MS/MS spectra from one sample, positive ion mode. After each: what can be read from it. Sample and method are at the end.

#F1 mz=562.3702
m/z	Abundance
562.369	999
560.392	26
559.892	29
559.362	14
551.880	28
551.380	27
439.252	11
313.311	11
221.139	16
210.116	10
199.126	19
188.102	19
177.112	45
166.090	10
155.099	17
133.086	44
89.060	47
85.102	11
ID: Small ions: 133.086 C6H13O3+, 89.060 C4H9O2+. No confident formula. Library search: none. It comes off at 449 s.

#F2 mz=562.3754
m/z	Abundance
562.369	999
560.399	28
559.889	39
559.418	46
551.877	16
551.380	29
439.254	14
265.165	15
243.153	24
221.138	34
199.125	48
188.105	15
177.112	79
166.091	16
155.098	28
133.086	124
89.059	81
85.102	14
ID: Small ions: 133.086 C6H13O3+, 89.059 C4H9O2+. No confident formula. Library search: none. It comes off at 447 s.

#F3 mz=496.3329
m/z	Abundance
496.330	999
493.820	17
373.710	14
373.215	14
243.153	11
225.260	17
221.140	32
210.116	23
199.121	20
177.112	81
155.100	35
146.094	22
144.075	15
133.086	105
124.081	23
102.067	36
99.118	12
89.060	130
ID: Small ions: 133.086 C6H13O3+, 89.060 C4H9O2+. No confident formula. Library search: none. It comes off at 451 s.

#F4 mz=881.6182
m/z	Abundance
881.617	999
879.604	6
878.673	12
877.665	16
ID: Ion formula probably C44H90NaO15+. This ion alone may not settle the call. It comes off at 454 s.

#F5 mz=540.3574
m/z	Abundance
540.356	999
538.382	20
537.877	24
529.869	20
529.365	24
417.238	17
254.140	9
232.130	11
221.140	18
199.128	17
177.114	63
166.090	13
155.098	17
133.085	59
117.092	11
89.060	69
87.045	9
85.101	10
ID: Small ions: 89.060 C4H9O2+, 85.101 C6H13+. No confident formula. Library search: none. It comes off at 449 s.

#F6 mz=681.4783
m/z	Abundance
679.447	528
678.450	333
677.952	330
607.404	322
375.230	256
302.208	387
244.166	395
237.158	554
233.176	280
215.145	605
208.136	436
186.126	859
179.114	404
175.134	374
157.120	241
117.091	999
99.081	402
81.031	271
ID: Small ions: 117.091 C6H13O2+. No confident formula. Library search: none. It comes off at 456 s.

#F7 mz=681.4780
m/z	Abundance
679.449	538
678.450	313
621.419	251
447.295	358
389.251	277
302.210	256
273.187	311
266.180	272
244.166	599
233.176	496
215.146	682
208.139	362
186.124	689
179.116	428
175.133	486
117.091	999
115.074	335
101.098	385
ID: Small ions: 117.091 C6H13O2+. No confident formula. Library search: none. It comes off at 455 s.

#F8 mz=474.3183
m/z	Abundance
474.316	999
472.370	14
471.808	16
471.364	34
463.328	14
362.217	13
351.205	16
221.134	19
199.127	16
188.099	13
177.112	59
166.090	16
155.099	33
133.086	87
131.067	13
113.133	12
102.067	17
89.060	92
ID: Small ions: 133.086 C6H13O3+, 89.060 C4H9O2+. No confident formula. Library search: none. It comes off at 452 s.

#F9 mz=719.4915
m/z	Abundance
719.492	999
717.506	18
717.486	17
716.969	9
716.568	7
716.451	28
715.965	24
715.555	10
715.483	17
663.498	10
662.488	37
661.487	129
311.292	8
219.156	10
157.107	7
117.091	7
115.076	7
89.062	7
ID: Ion formula probably C36H72NaO12+. This ion alone may not settle the call. It comes off at 457 s.

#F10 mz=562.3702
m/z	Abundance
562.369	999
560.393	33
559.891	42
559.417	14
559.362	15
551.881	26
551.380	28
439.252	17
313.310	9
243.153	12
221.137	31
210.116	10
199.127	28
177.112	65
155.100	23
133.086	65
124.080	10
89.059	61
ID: Small ions: 133.086 C6H13O3+, 89.059 C4H9O2+. No confident formula. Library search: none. It comes off at 448 s.

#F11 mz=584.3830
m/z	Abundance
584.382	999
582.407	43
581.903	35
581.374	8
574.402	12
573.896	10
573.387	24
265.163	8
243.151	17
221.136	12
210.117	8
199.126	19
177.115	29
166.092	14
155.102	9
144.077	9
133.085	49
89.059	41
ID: Small ions: 89.059 C4H9O2+. No confident formula. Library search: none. It comes off at 448 s.

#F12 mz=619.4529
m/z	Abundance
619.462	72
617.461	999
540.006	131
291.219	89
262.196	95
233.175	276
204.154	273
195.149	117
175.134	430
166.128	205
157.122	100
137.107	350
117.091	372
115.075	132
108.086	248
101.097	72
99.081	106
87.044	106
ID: Small ions: 157.122 C9H17O2+, 137.107 C8H13N2+, 117.091 C6H13O2+, 115.075 C6H11O2+, 101.097 C6H13O+, 99.081 C6H11O+, 87.044 C4H7O2+. No confident formula. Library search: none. It comes off at 449 s.

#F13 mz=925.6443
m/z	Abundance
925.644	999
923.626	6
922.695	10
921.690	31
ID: Ion formula probably C46H94NaO16+. This ion alone may not settle the call. It comes off at 452 s.

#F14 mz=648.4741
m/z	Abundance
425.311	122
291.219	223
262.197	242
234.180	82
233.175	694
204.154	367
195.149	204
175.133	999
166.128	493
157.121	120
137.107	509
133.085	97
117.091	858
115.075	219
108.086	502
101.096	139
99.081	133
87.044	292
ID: Small ions: 137.107 C8H13N2+, 117.091 C6H13O2+, 87.044 C4H7O2+. No confident formula. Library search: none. It comes off at 457 s.

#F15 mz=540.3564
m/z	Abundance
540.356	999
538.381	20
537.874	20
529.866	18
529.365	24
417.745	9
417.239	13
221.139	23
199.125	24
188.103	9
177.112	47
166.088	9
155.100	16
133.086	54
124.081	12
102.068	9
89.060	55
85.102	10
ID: Small ions: 133.086 C6H13O3+, 89.060 C4H9O2+. No confident formula. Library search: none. It comes off at 449 s.

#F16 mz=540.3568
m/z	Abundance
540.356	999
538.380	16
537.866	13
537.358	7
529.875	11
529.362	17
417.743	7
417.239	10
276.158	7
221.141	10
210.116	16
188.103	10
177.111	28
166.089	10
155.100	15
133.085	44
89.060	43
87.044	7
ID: Small ions: 89.060 C4H9O2+, 87.044 C4H7O2+. No confident formula. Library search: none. It comes off at 450 s.

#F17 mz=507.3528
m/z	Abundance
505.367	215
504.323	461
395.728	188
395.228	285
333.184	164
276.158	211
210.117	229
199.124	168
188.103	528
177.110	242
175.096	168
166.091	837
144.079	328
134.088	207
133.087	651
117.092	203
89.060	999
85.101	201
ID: Small ions: 89.060 C4H9O2+, 85.101 C6H13+. No confident formula. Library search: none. It comes off at 452 s.

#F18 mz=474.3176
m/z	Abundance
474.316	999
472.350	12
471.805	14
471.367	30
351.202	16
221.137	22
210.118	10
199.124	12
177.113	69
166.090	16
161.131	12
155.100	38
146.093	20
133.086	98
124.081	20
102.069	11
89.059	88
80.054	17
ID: Small ions: 133.086 C6H13O3+, 89.059 C4H9O2+. No confident formula. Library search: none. It comes off at 453 s.

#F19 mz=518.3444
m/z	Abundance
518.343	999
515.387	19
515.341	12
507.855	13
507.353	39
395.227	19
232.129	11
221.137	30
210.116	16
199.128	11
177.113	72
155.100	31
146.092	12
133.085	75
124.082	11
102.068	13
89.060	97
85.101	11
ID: Small ions: 146.092 C5H12N3O2+, 89.060 C4H9O2+, 85.101 C6H13+. No confident formula. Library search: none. It comes off at 450 s.

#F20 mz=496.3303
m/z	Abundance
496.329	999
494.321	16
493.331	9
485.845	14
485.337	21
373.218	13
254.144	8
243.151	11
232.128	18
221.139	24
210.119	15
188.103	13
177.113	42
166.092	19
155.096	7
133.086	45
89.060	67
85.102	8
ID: Small ions: 133.086 C6H13O3+, 89.060 C4H9O2+, 85.102 C6H13+. No confident formula. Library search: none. It comes off at 453 s.

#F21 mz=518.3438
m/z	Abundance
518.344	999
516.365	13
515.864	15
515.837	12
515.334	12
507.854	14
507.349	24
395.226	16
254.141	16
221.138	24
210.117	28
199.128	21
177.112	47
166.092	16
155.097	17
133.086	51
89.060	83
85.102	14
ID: Small ions: 133.086 C6H13O3+, 89.060 C4H9O2+. No confident formula. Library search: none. It comes off at 451 s.

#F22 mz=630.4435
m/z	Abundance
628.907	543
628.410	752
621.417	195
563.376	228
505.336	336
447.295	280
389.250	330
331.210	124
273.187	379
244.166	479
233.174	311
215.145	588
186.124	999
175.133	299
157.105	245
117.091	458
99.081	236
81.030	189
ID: Small ions: 117.091 C6H13O2+, 99.081 C6H11O+. No confident formula. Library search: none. It comes off at 450 s.

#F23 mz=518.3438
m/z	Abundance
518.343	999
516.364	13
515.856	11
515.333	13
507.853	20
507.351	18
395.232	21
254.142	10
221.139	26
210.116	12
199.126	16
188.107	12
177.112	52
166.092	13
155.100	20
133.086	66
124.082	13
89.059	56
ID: Small ions: 133.086 C6H13O3+, 89.059 C4H9O2+. No confident formula. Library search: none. It comes off at 450 s.

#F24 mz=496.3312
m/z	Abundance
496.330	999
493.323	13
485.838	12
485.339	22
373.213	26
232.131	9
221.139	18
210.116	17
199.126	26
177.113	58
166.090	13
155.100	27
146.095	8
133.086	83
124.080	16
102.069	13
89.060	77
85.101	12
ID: Small ions: 133.086 C6H13O3+, 89.060 C4H9O2+, 85.101 C6H13+. No confident formula. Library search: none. It comes off at 451 s.

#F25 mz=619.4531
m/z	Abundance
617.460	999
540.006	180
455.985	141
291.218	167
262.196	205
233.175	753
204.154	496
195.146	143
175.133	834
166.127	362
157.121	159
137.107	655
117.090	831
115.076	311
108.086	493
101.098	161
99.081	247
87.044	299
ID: Small ions: 137.107 C8H13N2+, 115.076 C6H11O2+, 99.081 C6H11O+, 87.044 C4H7O2+. No confident formula. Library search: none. It comes off at 448 s.
